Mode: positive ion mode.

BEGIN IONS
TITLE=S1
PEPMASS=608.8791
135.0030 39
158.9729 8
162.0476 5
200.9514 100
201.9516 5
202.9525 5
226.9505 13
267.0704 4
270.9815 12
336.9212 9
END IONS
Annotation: Reads as inorganic or metal-containing ion. RT = 11.1 min

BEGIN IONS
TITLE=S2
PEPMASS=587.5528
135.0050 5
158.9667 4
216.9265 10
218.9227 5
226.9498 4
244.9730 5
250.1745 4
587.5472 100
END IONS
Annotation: Reads as inorganic or metal-containing ion. RT = 10.6 min

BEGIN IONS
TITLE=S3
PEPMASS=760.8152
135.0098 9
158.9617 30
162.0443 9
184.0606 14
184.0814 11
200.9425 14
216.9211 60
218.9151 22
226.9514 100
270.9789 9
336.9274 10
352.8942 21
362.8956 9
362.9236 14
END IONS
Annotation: Probably not a sample metabolite as such: salt cluster ion, C10H10O20ClNa12+. RT = 10.7 min

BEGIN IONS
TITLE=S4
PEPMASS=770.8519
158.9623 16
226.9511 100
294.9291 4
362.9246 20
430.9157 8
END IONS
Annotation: Probably not a sample metabolite as such: salt cluster ion, C11H7O18F6Na10+. This scan alone may not settle the call. RT = 11.0 min

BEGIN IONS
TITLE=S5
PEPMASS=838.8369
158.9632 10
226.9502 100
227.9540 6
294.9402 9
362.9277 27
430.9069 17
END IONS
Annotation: Probably not a sample metabolite as such: salt cluster ion, C12H8O20F6Na11+. RT = 10.7 min

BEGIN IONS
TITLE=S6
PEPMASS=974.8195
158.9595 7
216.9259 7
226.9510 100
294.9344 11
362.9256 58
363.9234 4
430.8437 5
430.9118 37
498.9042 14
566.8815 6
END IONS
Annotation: Probably not a sample metabolite as such: salt cluster ion, C14H14O28Na15+. RT = 10.7 min

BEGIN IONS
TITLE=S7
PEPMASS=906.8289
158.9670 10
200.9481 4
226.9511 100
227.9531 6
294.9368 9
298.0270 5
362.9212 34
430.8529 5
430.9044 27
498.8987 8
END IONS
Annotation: Probably not a sample metabolite as such: salt cluster ion, C13H13O26Na14+. This scan alone may not settle the call. RT = 10.7 min

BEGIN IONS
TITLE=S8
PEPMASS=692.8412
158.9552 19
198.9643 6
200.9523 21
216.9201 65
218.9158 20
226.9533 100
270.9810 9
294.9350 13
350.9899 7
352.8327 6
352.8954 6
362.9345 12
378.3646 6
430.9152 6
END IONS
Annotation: Reads as inorganic or metal-containing ion. RT = 10.8 min

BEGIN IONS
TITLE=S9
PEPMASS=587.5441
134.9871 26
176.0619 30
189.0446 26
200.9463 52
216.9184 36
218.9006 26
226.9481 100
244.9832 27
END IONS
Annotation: Reads as inorganic or metal-containing ion. This scan alone may not settle the call. RT = 10.6 min

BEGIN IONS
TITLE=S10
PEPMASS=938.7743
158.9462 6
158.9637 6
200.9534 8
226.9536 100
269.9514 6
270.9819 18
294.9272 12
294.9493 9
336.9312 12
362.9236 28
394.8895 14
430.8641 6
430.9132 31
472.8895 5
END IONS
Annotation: Tentative composition C57H105NNaO7+. Another ion of the same compound would help confirm this. Some main peaks are unassigned, so the spectrum may be mixed. RT = 10.8 min

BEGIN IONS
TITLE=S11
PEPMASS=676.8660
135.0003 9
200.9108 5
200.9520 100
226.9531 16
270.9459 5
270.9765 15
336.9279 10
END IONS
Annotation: Reads as inorganic or metal-containing ion. RT = 10.5 min

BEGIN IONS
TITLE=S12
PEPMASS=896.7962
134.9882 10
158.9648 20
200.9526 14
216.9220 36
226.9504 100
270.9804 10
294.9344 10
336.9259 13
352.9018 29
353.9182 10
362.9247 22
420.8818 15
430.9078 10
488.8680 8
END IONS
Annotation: Probably not a sample metabolite as such: salt cluster ion, C11H13N2O26Na10K2+. RT = 10.9 min

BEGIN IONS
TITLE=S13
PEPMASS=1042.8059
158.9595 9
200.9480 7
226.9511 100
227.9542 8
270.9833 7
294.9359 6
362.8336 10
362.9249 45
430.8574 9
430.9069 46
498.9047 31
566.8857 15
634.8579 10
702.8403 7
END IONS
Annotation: Probably not a sample metabolite as such: salt cluster ion, C15H11O26F6Na14+. RT = 10.7 min

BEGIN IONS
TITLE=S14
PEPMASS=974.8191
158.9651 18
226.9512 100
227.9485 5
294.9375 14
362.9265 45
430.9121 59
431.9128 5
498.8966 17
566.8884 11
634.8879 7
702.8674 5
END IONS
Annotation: Probably not a sample metabolite as such: salt cluster ion, C14H14O28Na15+. RT = 11.2 min

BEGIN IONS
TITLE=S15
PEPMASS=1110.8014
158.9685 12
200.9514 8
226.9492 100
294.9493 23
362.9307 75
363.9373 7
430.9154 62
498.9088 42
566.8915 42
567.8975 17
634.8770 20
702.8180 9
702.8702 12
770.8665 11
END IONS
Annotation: Probably not a sample metabolite as such: salt cluster ion, C16H12O28F6Na15+. RT = 11.1 min

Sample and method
Source given for the study: animalia
Mass spectrometer: maXis
Preparation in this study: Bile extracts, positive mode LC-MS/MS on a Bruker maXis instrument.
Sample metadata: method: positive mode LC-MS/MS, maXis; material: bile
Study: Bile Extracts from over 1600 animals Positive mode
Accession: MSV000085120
